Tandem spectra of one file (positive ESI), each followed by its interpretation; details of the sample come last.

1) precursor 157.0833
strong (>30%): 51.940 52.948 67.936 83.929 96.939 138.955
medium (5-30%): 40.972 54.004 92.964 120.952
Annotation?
Likely inorganic or metal-containing ion. Confidence 0.80.

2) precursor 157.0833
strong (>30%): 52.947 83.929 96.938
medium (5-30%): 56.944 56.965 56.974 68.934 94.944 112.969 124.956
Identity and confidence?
Likely inorganic or metal-containing ion. Confidence 0.80.

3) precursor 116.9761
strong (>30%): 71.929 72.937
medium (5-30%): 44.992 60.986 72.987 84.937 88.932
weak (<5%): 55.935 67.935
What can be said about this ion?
Likely inorganic or metal-containing ion. Confidence 0.80.

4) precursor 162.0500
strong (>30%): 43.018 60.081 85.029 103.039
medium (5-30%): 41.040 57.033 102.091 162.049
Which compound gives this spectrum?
No annotation.

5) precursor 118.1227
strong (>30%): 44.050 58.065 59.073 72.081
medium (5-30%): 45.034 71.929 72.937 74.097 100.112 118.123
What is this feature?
Likely N,N-Diethylethanolamine, CCN(CC)CCO (C6H15NO, [M+H]+). Class: Organonitrogen compounds. Confidence 0.83.
Candidates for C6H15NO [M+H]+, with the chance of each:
- 83% N,N-Diethylethanolamine, CCN(CC)CCO
- 17% other
Peaks:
- 118.123 C6H16NO+ precursor
- 100.112 C6H14N+ (loss of H2O)
- 74.097 C4H12N+ (loss of C2H4O)
- 72.081 C4H10N+ (loss of C2H6O)
- 58.065 C3H8N+ (loss of C3H8O)
- 45.034 C2H5O+ (loss of C4H11N)
- 44.050 C2H6N+ (loss of C4H10O)

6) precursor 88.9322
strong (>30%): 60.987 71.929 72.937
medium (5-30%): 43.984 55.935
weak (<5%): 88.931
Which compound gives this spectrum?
Likely inorganic or metal-containing ion. Confidence 0.80.

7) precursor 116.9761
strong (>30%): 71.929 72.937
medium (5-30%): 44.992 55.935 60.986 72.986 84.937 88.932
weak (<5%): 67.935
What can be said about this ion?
Likely inorganic or metal-containing ion. Confidence 0.80.

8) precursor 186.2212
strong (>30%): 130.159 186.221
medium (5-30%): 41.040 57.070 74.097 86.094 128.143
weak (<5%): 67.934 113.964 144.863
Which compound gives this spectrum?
Tentative composition C12H28N+. This spectrum alone may not be enough to confirm it. Confidence 0.84.
Peaks:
- 186.221 C12H28N+ precursor
- 130.159 C8H20N+ (loss of C4H8)
- 128.143 C8H18N+ (loss of C4H10)
- 74.097 C4H12N+ (loss of C8H16)
- 57.070 C4H9+ (loss of C8H19N)

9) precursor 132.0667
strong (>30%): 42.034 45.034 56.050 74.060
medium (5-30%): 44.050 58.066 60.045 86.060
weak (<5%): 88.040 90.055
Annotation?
Fragments with one fitting formula: 86.060 C4H8NO+, 74.060 C3H8NO+, 60.045 C2H6NO+, 58.066 C3H8N+, 56.050 C3H6N+, 45.034 C2H5O+, 42.034 C2H4N+.

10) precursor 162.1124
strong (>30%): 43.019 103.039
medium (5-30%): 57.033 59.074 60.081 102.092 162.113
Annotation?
Tentative composition C7H16NO3+. This spectrum alone may not be enough to confirm it. Confidence 0.84.
Peaks:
- 162.113 C7H16NO3+ precursor
- 103.039 C4H7O3+ (loss of C3H9N)
- 60.081 C3H10N+ (loss of C4H6O3)
- 57.033 C3H5O+ (loss of C4H11NO2)
- 43.019 C2H3O+ (loss of C5H13NO2)

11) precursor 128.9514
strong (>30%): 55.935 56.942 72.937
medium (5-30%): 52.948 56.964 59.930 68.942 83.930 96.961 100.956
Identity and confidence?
Likely inorganic or metal-containing ion. Confidence 0.80.

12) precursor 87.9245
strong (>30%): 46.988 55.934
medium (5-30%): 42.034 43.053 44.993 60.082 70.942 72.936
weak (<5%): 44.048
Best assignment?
Likely inorganic or metal-containing ion. Confidence 0.80.

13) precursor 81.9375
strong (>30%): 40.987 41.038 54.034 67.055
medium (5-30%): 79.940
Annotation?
Not annotated.

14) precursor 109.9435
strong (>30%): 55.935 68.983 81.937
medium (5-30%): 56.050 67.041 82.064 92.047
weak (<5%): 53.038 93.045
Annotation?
Likely inorganic or metal-containing ion. Confidence 0.80.

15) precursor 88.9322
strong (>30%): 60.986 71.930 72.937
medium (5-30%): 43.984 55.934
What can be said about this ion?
Likely inorganic or metal-containing ion. Confidence 0.80.

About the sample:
Organism or sample type: Homo sapiens
Mass spectrometer: 6545 Q-TOF LC/MS
Study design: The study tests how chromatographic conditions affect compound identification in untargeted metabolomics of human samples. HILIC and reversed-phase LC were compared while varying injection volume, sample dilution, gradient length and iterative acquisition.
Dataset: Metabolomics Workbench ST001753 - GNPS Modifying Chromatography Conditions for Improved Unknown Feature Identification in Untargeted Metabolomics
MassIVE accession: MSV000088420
